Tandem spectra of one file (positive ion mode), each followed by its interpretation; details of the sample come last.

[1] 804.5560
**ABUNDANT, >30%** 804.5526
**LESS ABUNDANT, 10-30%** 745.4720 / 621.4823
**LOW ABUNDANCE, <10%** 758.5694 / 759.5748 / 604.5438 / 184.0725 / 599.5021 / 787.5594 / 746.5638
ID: C44H80NNaO8P+; most likely C44H80NO8P as [M+Na]+. No structure assigned. Class: Glycerophospholipids. Estimated probability 0.71. tR 368 s.
Peak formulas, by exact mass: m/z 804.5526 C44H80NNaO8P+ precursor | m/z 745.4720 C41H71NaO8P+ loss of C3H9N

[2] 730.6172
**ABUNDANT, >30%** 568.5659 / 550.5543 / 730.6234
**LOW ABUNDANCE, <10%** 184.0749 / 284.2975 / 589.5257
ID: Likely the lipid HexCer 36:0;O2 (C42H83NO8, [M+H]+). Estimated probability 0.81. tR 422 s.
Peak formulas, by exact mass: m/z 730.6234 C42H84NO8+ precursor | m/z 568.5659 C36H74NO3+ | m/z 550.5543 C36H72NO2+ | m/z 184.0749 C12H10NO+

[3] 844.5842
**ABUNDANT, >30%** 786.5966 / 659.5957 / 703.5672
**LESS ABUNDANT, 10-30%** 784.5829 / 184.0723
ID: Ion formula probably C49H83NO8P+. Estimated probability 0.82. tR 425 s.
Peak formulas, by exact mass: m/z 703.5672 C47H75O4+ | m/z 659.5957 C43H79O4+ | m/z 184.0723 C5H15NO4P+

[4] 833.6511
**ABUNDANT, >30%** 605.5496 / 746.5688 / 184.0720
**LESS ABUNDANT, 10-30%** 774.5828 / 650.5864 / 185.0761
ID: Ion formula probably C47H91N2NaO6P+. Estimated probability 0.86. tR 440 s.
Peak formulas, by exact mass: m/z 774.5828 C44H82NNaO6P+ loss of C3H9N

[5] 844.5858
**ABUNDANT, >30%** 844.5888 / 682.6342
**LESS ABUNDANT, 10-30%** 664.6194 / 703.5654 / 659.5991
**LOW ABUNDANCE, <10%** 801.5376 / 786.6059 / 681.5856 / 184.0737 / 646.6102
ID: Ion formula probably C49H83NO8P+. Estimated probability 0.64. tR 453 s.
Peak formulas, by exact mass: m/z 844.5888 C49H83NO8P+ precursor | m/z 801.5376 C47H78O8P+ loss of C2H5N | m/z 703.5654 C47H75O4+ | m/z 664.6194 C46H80O2+• | m/z 659.5991 C43H79O4+ | m/z 184.0737 C5H15NO4P+

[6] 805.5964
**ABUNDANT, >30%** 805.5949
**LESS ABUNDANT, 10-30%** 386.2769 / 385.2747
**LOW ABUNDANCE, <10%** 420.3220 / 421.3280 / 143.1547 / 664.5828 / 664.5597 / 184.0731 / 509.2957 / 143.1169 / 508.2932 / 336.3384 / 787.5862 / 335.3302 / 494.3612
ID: Ion formula probably C47H83NO7P+. Class: Glycerophospholipids. What was isolated is the M+1 isotope of that ion. Estimated probability 0.84. tR 458 s.

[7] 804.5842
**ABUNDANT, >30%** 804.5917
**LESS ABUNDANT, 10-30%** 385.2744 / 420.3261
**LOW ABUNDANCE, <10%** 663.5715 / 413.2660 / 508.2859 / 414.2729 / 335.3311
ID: Likely the lipid PE O-42:7 (C47H82NO7P, [M+H]+). Estimated probability 0.74. tR 462 s.
Peak formulas, by exact mass: m/z 804.5917 C47H83NO7P+ precursor | m/z 663.5715 C45H75O3+ | m/z 508.2859 C27H43NO6P+ | m/z 385.2744 C25H37O3+ | m/z 335.3311 C23H43O+

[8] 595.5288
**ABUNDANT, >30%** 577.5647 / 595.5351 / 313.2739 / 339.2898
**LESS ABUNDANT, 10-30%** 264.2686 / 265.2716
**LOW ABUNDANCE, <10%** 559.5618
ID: Ion formula probably C37H71O5+. Much of the strong signal is not assigned to this ion. tR 477 s.

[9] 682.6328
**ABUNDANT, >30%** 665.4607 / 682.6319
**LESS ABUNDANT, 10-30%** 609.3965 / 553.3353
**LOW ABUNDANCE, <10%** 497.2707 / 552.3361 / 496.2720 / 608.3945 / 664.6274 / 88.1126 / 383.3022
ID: Ion formula probably C42H84NO5+. Much of the strong signal is not assigned to this ion. tR 480 s.

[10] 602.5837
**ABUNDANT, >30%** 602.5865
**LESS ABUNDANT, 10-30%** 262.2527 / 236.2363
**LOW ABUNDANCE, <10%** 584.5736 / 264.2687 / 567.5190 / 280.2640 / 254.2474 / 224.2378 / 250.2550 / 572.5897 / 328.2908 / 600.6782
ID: A weak lead: Cer 40:2;O2, C40H77NO3, [M+H-H2O]+. Estimated probability 0.63. tR 484 s.
Peak formulas, by exact mass: m/z 602.5865 C40H76NO2+ precursor | m/z 584.5736 C40H74NO+ loss of H2O | m/z 280.2640 C18H34NO+ | m/z 264.2687 C18H34N+ | m/z 262.2527 C18H32N+ | m/z 254.2474 C16H32NO+ | m/z 236.2363 C16H30N+ | m/z 224.2378 C15H30N+

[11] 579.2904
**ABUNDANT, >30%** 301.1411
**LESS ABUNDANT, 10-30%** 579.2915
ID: Ion formula probably C32H44NaO8+. This scan alone may not settle the call. Estimated probability 0.69. tR 489 s.

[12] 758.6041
**ABUNDANT, >30%** 758.5963
**LESS ABUNDANT, 10-30%** 339.2893 / 420.3252
**LOW ABUNDANCE, <10%** 617.5859 / 184.0720 / 311.2609 / 448.3524
ID: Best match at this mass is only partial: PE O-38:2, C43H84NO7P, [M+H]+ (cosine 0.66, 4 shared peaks). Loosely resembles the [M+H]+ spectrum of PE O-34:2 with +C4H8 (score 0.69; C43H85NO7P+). Ranked ion formulas (unconfirmed): C43H85NO7P+ (91% of fragment height). The first would be C43H84NO7P as [M+H]+. Assuming C43H85NO7P+: fragment formulas: 617.5859 C41H77O3+, 448.3524 C24H51NO4P+, 420.3252 C22H47NO4P+, 339.2893 C21H39O3+, 184.0720 C5H15NO4P+. Precursor loses C2H8NO4P to 617.5859. tR 490 s.

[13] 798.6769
**ABUNDANT, >30%** 798.6679 / 780.6746 / 391.2817 / 618.6214
**LESS ABUNDANT, 10-30%** 264.2710 / 657.5800
**LOW ABUNDANCE, <10%** 149.0224 / 636.6255 / 600.6039 / 184.0718 / 250.2536 / 279.1505
ID: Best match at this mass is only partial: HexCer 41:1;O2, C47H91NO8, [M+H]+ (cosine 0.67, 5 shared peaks). Formula: undetermined. tR 490 s.

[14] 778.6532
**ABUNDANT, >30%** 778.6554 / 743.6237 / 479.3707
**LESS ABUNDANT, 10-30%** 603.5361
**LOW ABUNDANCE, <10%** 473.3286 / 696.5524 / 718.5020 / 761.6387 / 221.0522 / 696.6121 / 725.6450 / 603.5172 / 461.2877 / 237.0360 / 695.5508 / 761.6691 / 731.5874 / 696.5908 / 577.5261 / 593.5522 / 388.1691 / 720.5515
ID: Ion formula probably C47H88NO7+. tR 504 s.
Peak formulas, by exact mass: m/z 778.6554 C47H88NO7+ precursor | m/z 743.6237 C47H83O6+ loss of H2O + NH3 | m/z 696.6121 C42H82NO6+ loss of C5H6O | m/z 696.5908 C45H78NO4+ loss of C2H10O3 | m/z 603.5361 C39H71O4+ | m/z 603.5172 C35H71O7+ | m/z 593.5522 C38H73O4+ | m/z 479.3707 C29H51O5+

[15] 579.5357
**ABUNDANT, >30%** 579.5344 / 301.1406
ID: Composition C37H71O4+; not identified further. This ion alone may not settle the call. tR 505 s.

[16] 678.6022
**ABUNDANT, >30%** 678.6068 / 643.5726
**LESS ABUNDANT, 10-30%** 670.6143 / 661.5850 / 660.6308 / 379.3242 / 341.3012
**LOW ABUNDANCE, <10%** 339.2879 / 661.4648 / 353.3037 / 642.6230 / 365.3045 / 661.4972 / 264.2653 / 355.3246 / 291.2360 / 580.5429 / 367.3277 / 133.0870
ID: Ion formula probably C42H80NO5+. This scan alone may not settle the call. tR 506 s.

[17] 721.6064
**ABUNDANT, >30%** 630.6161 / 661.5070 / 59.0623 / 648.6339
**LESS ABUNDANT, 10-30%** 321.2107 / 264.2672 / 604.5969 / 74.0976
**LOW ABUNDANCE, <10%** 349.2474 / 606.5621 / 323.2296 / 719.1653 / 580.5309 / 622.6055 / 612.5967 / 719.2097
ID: Ion formula probably C43H81N2O6+. This ion alone may not settle the call. tR 508 s.

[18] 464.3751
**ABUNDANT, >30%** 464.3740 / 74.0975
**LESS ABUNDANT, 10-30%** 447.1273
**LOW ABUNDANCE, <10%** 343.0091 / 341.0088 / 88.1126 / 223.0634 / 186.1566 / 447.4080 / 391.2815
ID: Ion formula probably C28H50NO4+. Class: Steroids and steroid derivatives. Estimated probability 0.76. tR 515 s.
Peak formulas, by exact mass: m/z 464.3740 C28H50NO4+ precursor | m/z 391.2815 C24H39O4+ loss of C4H11N | m/z 88.1126 C5H14N+ | m/z 74.0975 C4H12N+

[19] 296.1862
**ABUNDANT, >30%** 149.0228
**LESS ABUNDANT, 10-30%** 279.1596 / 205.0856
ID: Likely Dibutyl phthalate, CCCCOC(=O)c1ccccc1C(=O)OCCCC or a close isomer (C16H22O4, [M+NH4]+). Class: Benzene and substituted derivatives. Estimated probability 0.90. tR 531 s.
Ranked candidates for C16H22O4 [M+NH4]+: 0.45 Dibutyl phthalate, CCCCOC(=O)c1ccccc1C(=O)OCCCC | 0.03 Diisobutyl phthalate, CC(C)COC(=O)c1ccccc1C(=O)OCC(C)C | 0.52 something else
Peak formulas, by exact mass: m/z 279.1596 C16H23O4+ loss of NH3 | m/z 149.0228 C8H5O3+

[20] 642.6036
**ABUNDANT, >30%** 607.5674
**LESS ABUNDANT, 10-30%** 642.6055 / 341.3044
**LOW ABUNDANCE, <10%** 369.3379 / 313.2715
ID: Ion formula probably C39H80NO5+. tR 534 s.
Peak formulas, by exact mass: m/z 642.6055 C39H80NO5+ precursor | m/z 607.5674 C39H75O4+ loss of H2O + NH3 | m/z 369.3379 C23H45O3+ | m/z 341.3044 C21H41O3+ | m/z 313.2715 C19H37O3+

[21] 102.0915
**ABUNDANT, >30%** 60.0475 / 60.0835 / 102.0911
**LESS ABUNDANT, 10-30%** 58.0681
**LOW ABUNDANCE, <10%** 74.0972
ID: Ion formula probably C5H12NO+. tR 535 s.

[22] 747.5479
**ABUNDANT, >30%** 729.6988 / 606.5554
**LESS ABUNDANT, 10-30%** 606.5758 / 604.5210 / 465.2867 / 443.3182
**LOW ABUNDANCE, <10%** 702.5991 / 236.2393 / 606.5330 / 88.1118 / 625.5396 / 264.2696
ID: Ion formula probably C46H76NaO6+. This ion alone may not settle the call. tR 539 s.

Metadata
Sample origin: Homo sapiens
Strain: HuH-7_Lok
Genotype: PNPLA3 I148M variant overexpression
Dose: 200 µM oleate for 24 h
Treatment: BSA-oleate
Medium: delipidated serum DMEM
Material: HuH-7_Lok liver cell line cells
Data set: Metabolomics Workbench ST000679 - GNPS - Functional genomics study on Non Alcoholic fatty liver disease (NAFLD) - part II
